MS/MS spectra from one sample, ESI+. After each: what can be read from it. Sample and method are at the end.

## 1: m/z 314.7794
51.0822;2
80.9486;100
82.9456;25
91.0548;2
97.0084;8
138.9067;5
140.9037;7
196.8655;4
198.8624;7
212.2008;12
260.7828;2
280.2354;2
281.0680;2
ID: Likely inorganic or metal-containing ion. The spectrum may be mixed. Retention time: 1.0 min. Collision energy 27.5.

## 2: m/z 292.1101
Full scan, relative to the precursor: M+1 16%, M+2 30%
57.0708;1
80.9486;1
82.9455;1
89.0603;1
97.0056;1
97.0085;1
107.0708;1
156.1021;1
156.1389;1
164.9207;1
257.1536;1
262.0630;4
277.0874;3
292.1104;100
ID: Small ions: 107.0708 C4H11O3+, 89.0603 C4H9O2+. Retention time: 1.1 min. Collision energy 27.5.

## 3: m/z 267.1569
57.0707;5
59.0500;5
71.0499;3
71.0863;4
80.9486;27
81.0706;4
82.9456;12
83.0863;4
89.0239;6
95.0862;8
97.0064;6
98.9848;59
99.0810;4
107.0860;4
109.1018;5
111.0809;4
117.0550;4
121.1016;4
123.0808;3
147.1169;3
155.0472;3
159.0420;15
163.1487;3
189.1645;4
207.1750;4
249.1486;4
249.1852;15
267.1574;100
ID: Small ions: 109.1018 C8H13+, 95.0862 C7H11+, 89.0239 C3H5O3+. The spectrum may be mixed. Retention time: 1.1 min. Collision energy 27.5.

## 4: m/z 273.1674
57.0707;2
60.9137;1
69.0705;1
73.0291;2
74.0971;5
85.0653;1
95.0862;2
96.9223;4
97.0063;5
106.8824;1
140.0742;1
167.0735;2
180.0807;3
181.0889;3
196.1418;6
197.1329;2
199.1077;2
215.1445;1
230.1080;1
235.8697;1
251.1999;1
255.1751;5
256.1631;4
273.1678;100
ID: Ion formula C12H26NaO5+; adduct and structure open. Another ion of the same compound would help confirm this. The spectrum may be mixed. Retention time: 1.1 min. Collision energy 27.5.

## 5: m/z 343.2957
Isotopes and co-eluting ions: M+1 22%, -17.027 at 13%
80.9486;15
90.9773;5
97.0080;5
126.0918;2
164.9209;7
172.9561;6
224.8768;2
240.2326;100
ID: Ion formula probably C19H39N2O3+. Class: Carboxylic acids and derivatives. Retention time: 1.1 min. Collision energy 27.5.

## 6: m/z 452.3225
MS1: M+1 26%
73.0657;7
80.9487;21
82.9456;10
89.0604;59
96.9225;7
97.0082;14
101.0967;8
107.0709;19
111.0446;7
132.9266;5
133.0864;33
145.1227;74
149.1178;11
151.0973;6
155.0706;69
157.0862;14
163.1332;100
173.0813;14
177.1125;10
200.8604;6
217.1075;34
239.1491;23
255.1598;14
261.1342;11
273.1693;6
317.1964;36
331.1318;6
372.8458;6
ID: Fragment formulas: 163.1332 C8H19O3+, 155.0706 C8H11O3+, 145.1227 C8H17O2+. [M+NH4]+ of C22H42O8, probably Bis[2-(2-butoxyethoxy)ethyl] hexandioate, CCCCOCCOCCOC(=O)CCCCC(=O)OCCOCCOCCCC. Retention time: 1.1 min. Collision energy 27.5.
Candidates for C22H42O8 [M+NH4]+, with the chance of each: Bis[2-(2-butoxyethoxy)ethyl] hexandioate, CCCCOCCOCCOC(=O)CCCCC(=O)OCCOCCOCCCC (71%) | other (29%)

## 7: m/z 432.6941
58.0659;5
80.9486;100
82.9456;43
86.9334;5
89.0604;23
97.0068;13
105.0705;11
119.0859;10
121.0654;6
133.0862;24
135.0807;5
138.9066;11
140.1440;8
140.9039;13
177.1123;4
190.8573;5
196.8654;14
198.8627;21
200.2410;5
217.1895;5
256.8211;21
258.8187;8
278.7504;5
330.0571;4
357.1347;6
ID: Likely inorganic or metal-containing ion. Retention time: 1.0 min. Collision energy 27.5.

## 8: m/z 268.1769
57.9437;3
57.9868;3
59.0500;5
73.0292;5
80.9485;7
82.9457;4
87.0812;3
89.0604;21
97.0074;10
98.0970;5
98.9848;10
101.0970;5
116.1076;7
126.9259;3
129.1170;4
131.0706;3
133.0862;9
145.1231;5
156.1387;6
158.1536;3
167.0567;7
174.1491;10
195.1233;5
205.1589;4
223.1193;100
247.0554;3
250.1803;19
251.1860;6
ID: Precursor loses C2H7N to 223.1193. Ion formula probably C11H26NO6+. A better scan would help confirm this. The spectrum may be mixed. Retention time: 1.0 min. Collision energy 27.5.

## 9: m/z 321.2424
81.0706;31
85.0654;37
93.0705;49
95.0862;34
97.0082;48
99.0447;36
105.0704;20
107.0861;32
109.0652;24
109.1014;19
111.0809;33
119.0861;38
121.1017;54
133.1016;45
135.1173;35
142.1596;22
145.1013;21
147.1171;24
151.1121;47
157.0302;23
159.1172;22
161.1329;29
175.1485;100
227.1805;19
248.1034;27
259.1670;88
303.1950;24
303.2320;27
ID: Small ions: 151.1121 C10H15O+, 121.1017 C9H13+, 93.0705 C7H9+. The spectrum may be mixed. Retention time: 1.0 min. Collision energy 27.5.

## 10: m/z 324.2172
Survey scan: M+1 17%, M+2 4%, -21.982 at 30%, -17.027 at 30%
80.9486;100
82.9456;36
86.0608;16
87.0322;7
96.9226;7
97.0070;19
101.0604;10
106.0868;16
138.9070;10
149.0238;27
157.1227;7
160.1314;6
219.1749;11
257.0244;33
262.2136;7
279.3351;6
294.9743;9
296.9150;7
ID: Ion formula probably C18H30NO4+. Some main peaks are unassigned, so the spectrum may be mixed. Retention time: 1.1 min. Collision energy 27.5.

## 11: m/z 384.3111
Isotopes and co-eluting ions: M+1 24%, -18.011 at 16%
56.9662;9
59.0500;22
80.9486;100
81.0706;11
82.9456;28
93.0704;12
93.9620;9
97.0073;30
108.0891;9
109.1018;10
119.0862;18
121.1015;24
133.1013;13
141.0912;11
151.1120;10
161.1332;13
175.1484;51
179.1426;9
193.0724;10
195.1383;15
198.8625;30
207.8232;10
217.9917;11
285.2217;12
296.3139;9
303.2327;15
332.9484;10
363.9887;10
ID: Ion formula probably C22H42NO4+. The call may need more than this one scan. Retention time: 1.2 min. Collision energy 27.5.

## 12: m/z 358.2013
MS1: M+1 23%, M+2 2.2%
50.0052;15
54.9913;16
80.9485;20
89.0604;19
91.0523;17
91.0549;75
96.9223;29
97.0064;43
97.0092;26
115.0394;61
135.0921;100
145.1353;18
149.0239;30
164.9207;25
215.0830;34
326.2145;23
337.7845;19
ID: Ion formula probably C21H28NO4+. A better scan would help confirm this. Retention time: 1.2 min. Collision energy 27.5.

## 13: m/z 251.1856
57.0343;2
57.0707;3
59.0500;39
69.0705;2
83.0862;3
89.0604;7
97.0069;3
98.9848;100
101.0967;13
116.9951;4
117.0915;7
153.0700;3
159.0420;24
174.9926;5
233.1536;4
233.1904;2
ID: Fragments: 101.0967 C6H13O+, 59.0500 C3H7O+. Ion C12H27O5+, likely [M+H]+ of C12H26O5; structure open. Some main peaks are unassigned, so the spectrum may be mixed. The spectrum may be mixed. Retention time: 1.1 min. Collision energy 27.5.

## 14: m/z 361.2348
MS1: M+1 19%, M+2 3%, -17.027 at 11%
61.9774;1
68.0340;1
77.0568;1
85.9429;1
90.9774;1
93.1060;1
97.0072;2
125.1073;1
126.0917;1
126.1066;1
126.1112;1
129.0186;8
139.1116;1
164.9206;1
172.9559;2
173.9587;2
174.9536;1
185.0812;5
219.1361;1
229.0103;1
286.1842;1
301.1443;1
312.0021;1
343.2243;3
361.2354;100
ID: Precursor loses H2O to 343.2243. Small ions: 129.0186 C5H5O4+, 126.0917 C7H12NO+, 125.1073 C7H13N2+. Retention time: 1.1 min. Collision energy 27.5.

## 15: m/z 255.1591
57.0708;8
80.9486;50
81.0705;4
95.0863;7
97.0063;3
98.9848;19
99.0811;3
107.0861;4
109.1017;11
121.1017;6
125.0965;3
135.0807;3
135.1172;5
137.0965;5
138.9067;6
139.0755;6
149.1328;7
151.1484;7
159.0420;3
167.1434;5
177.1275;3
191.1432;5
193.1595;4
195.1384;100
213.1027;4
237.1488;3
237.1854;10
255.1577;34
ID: Precursor loses C2H4O2 to 195.1384. Ion C14H23O4+, likely [M+H]+ of C14H22O4; structure open. The spectrum may be mixed. Retention time: 1.1 min. Collision energy 27.5.

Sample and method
Species: Homo sapiens
Mass spectrometer: Thermo Q Exactive Orbitrap
Study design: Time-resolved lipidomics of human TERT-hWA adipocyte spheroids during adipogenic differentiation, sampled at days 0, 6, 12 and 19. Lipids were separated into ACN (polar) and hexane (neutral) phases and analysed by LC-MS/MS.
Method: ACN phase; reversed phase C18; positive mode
Treatment: adipogenic differentiation cocktail
Strain: TERT-hWA
Time: day 6
Material: Adipocyte spheroids
Extract: ACN phase
Data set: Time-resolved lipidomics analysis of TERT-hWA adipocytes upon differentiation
